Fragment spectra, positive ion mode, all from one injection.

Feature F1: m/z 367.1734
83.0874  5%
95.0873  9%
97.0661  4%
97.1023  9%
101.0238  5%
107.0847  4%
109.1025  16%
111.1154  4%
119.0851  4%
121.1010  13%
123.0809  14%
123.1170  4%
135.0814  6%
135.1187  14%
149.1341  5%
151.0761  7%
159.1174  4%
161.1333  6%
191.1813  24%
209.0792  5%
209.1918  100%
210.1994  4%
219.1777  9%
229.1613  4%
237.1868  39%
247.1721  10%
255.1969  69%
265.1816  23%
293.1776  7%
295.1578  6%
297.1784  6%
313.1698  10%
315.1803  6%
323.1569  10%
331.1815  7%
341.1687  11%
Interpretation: Formula candidates: C17H28NaO7+ 0.15. By mass alone: 161.1333 C12H17+, 149.1341 C11H17+, 135.1187 C10H15+, 109.1025 C8H13+, 97.1023 C7H13+, 95.0873 C7H11+. RT 4.6 min.

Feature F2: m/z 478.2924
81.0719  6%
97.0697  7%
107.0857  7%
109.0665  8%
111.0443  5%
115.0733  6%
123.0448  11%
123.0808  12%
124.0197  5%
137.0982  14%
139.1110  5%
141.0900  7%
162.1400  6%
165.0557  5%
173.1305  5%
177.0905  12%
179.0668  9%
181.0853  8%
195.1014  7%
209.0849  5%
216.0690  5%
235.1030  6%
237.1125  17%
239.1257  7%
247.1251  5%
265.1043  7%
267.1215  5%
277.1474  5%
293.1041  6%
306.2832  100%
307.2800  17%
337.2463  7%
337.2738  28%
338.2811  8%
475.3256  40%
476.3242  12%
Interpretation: Tentative composition C23H45NO7P+. Class: Glycerophospholipids. RT 4.8 min.
Possible structures for C23H44NO7P [M+H]+ (probability): GP-NAE 18:2, CCCCCC=CCC=CCCCCCCCC(=O)NCCOP(=O)(O)OCC(O)CO 0.30; other 0.70
Peak assignments: 107.0857 = C8H11+; 109.0665 = C7H9O+; 111.0443 = C6H7O2+; 123.0808 = C8H11O+; 137.0982 = C9H13O+; 165.0557 = C9H9O3+; 177.0905 = C11H13O2+; 306.2832 = C20H36NO+; 337.2738 = C21H37O3+; 338.2811 = C17H41NO3P+

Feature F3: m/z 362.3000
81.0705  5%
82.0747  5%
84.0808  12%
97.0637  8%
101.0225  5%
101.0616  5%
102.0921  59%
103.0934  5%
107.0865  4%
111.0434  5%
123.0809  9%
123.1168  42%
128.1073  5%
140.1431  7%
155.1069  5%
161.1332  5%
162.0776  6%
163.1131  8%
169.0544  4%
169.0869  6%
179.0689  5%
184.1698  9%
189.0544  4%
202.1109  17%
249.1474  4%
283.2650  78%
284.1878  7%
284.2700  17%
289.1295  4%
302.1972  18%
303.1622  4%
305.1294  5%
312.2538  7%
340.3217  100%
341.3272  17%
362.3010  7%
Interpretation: By mass alone: 140.1431 C9H18N+, 84.0808 C5H10N+. RT 4.9 min.

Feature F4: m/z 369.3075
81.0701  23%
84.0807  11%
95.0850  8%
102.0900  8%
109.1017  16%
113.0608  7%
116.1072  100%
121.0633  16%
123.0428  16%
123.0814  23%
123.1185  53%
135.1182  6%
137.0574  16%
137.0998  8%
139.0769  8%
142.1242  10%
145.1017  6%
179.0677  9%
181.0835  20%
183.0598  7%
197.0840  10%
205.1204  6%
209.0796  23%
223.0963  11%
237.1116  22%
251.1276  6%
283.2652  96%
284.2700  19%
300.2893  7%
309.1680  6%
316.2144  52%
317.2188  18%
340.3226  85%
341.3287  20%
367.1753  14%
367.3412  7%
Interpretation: By mass alone: 135.1182 C10H15+, 123.1185 C9H15+, 109.1017 C8H13+, 84.0807 C5H10N+. RT 5.0 min.

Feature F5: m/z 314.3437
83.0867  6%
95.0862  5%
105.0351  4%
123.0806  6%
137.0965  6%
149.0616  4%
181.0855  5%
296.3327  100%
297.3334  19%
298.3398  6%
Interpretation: Ion C20H44NO+, likely [M+H]+ of C20H43NO; structure open. RT 5.1 min.
Possible structures for C20H43NO [M+H]+ (probability): Paecilaminol, CCC(C)CC(C)CCCCCCCCCCC(O)C(C)N 0.22; other 0.78
Peak assignments: 83.0867 = C6H11+; 95.0862 = C7H11+; 296.3327 = C20H42N+ loss of H2O

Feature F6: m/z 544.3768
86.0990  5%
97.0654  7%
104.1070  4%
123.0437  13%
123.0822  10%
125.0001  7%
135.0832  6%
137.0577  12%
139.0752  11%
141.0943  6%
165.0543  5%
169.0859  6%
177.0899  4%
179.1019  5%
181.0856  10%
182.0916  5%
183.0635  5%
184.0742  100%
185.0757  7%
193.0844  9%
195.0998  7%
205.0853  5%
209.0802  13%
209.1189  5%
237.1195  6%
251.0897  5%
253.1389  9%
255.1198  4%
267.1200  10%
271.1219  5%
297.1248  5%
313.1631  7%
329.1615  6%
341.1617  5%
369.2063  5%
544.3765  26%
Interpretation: Tentative composition C29H55NO6P+. RT 5.2 min.
Possible structures for C29H55NO6P [M]+ (probability): CC1CC=CCCC=CCCCCCCCCCCCCC(OP(=O)(O)OCC[N+](C)(C)C)CC(=O)O1 0.30; other 0.70
Peak assignments: 97.0654 = C6H9O+; 104.1070 = C5H14NO+; 123.0822 = C8H11O+; 125.0001 = C2H6O4P+; 139.0752 = C8H11O2+; 165.0543 = C9H9O3+; 169.0859 = C9H13O3+; 181.0856 = C10H13O3+; 184.0742 = C5H15NO4P+; 205.0853 = C12H13O3+; 209.1189 = C12H17O3+; 297.1248 = C15H22O4P+; 544.3765 = precursor

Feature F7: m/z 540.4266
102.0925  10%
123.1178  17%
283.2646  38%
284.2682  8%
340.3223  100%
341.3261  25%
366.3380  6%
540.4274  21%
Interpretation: Ion C31H58NO6+, likely [M+H]+ of C31H57NO6; structure open. Class: Fatty Acyls. RT 5.3 min.
Possible structures for C31H57NO6 [M+H]+ (probability): CCCCCCCCCCCCCCCC(=O)OCCN1C(C)(C)CC(OC(=O)CCC(=O)O)CC1(C)C (in silico) 0.23; other 0.77
Peak assignments: 102.0925 = C5H12NO+; 123.1178 = C9H15+; 283.2646 = C18H35O2+; 340.3223 = C21H42NO2+; 366.3380 = C23H44NO2+; 540.4274 = precursor

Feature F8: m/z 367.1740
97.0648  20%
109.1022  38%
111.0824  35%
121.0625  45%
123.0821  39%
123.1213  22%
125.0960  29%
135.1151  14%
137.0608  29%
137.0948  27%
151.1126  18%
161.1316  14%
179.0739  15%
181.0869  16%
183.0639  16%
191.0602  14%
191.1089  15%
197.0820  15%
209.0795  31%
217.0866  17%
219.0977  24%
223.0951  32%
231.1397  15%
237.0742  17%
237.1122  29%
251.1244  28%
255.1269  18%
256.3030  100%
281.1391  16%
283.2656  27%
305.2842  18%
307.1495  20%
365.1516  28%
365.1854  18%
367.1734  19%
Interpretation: By mass alone: 123.0821 C8H11O+, 111.0824 C7H11O+, 109.1022 C8H13+. RT 5.4 min.

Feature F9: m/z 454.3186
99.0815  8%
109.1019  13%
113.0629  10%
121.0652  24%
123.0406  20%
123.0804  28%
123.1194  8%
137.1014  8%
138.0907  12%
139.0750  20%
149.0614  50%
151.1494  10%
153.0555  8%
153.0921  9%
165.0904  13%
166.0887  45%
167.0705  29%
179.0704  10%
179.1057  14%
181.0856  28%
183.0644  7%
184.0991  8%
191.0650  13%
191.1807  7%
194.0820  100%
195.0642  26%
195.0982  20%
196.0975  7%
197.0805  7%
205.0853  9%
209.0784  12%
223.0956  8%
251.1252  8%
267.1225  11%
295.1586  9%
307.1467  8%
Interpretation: Tentative composition C25H44NO6+. This ion alone may not settle the call. RT 5.5 min.
Peak assignments: 99.0815 = C6H11O+; 109.1019 = C8H13+; 121.0652 = C8H9O+; 123.0804 = C8H11O+; 138.0907 = C8H12NO+; 139.0750 = C8H11O2+; 149.0614 = C9H9O2+; 151.1494 = C11H19+; 153.0555 = C8H9O3+; 153.0921 = C9H13O2+; 166.0887 = C9H12NO2+; 167.0705 = C9H11O3+; 179.0704 = C10H11O3+; 181.0856 = C10H13O3+; 184.0991 = C9H14NO3+; 191.1807 = C14H23+; 194.0820 = C10H12NO3+; 196.0975 = C10H14NO3+; 205.0853 = C12H13O3+; 267.1225 = C14H19O5+

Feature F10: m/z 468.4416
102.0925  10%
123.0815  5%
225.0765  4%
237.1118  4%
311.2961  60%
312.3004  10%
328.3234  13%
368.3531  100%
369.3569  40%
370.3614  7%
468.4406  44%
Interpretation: Tentatively CCCCCCCCCCCCCCCCCC(=O)OCCN1C(C)(C)CC(O)CC1(C)C or a related isomer (C29H57NO3, [M+H]+). Class: Fatty Acyls. RT 5.6 min.
Possible structures for C29H57NO3 [M+H]+ (probability): CCCCCCCCCCCCCCCCCC(=O)OCCN1C(C)(C)CC(O)CC1(C)C 0.60; other 0.40
Peak assignments: 102.0925 = C5H12NO+; 123.0815 = C8H11O+; 311.2961 = C20H39O2+; 328.3234 = C20H42NO2+; 368.3531 = C23H46NO2+; 468.4406 = precursor

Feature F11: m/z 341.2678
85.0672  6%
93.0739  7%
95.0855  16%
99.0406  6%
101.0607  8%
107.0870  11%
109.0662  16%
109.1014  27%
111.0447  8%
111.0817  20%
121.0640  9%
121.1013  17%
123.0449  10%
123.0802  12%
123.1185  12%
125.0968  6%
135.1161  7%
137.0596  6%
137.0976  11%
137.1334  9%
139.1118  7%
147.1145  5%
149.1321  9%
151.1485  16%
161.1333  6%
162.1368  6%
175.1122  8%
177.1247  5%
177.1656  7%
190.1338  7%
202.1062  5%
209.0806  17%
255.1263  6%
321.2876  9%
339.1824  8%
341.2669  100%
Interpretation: By mass alone: 137.1334 C10H17+, 123.1185 C9H15+, 107.0870 C8H11+. RT 5.6 min.

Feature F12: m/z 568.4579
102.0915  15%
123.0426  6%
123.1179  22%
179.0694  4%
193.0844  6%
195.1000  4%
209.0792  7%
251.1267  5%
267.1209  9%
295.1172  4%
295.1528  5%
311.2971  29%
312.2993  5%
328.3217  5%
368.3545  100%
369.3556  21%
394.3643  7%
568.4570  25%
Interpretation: Ion C33H62NO6+, likely [M+H]+ of C33H61NO6; structure open. RT 5.6 min.
Possible structures for C33H61NO6 [M+H]+ (probability): CCCCCCCCCCCCCCCCCC(=O)OCCN1C(C)(C)CC(OC(=O)CCC(=O)O)CC1(C)C (in silico) 0.21; other 0.79
Peak assignments: 102.0915 = C5H12NO+; 123.1179 = C9H15+; 311.2971 = C20H39O2+; 328.3217 = C20H42NO2+; 368.3545 = C23H46NO2+; 568.4570 = precursor

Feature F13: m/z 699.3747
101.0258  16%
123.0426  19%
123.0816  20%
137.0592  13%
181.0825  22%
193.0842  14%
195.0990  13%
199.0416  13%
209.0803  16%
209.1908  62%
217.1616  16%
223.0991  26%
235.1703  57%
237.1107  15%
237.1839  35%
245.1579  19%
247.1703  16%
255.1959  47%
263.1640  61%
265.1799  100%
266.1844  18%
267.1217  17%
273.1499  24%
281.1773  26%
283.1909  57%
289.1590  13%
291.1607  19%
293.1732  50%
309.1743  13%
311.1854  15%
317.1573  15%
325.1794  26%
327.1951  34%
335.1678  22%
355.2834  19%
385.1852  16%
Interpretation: Formula candidates: C41H49F2N4O4+ 0.43; C38H50F3N4O5+ 0.39. RT 5.7 min.

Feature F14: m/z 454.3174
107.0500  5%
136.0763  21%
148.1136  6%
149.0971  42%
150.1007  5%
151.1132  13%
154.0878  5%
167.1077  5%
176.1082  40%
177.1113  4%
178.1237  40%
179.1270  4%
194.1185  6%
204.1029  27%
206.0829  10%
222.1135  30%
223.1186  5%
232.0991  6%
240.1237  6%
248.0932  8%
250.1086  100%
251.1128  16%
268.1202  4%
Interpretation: Tentative composition C25H44NO6+. This ion alone may not settle the call. RT 5.9 min.
Peak assignments: 107.0500 = C7H7O+; 136.0763 = C8H10NO+; 148.1136 = C10H14N+; 149.0971 = C10H13O+; 151.1132 = C10H15O+; 154.0878 = C8H12NO2+; 167.1077 = C10H15O2+; 176.1082 = C11H14NO+; 178.1237 = C11H16NO+; 194.1185 = C11H16NO2+; 204.1029 = C12H14NO2+; 206.0829 = C11H12NO3+; 222.1135 = C12H16NO3+; 232.0991 = C13H14NO3+; 240.1237 = C12H18NO4+; 248.0932 = C13H14NO4+; 268.1202 = C13H18NO5+

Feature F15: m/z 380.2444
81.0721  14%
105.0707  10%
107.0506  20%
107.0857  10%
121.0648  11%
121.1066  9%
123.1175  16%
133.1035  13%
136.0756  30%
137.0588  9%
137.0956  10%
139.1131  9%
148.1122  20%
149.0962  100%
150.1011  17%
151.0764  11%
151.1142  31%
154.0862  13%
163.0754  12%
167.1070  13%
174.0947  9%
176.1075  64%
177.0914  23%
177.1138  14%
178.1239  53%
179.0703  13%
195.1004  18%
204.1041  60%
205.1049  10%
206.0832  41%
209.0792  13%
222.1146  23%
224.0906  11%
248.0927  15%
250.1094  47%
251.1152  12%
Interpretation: Ion C21H34NO5+, likely [M+H]+ of C21H33NO5; structure open. RT 5.9 min.
Peak assignments: 105.0707 = C8H9+; 107.0506 = C7H7O+; 107.0857 = C8H11+; 121.0648 = C8H9O+; 123.1175 = C9H15+; 136.0756 = C8H10NO+; 137.0956 = C9H13O+; 139.1131 = C9H15O+; 148.1122 = C10H14N+; 149.0962 = C10H13O+; 151.0764 = C9H11O2+; 154.0862 = C8H12NO2+; 163.0754 = C10H11O2+; 167.1070 = C10H15O2+; 176.1075 = C11H14NO+; 177.0914 = C11H13O2+; 178.1239 = C11H16NO+; 179.0703 = C10H11O3+; 204.1041 = C12H14NO2+; 206.0832 = C11H12NO3+; 222.1146 = C12H16NO3+; 250.1094 = C13H16NO4+

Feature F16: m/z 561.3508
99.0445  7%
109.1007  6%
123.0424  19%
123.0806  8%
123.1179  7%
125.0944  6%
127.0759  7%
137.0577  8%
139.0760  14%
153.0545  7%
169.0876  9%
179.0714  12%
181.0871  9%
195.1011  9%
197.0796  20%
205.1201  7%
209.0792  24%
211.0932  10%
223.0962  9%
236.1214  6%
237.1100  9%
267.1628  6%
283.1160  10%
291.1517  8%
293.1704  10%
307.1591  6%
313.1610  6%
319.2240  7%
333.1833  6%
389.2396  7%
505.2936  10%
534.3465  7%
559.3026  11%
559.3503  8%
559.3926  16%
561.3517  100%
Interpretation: By mass alone: 123.1179 C9H15+. RT 5.9 min.

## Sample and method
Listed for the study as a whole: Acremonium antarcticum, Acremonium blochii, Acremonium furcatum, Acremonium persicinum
Instrument: impact HD
Preparation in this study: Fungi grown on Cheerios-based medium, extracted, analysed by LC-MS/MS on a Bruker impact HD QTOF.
Medium: Cheerios-based medium
Method: LC-MS/MS, Bruker impact HD
Data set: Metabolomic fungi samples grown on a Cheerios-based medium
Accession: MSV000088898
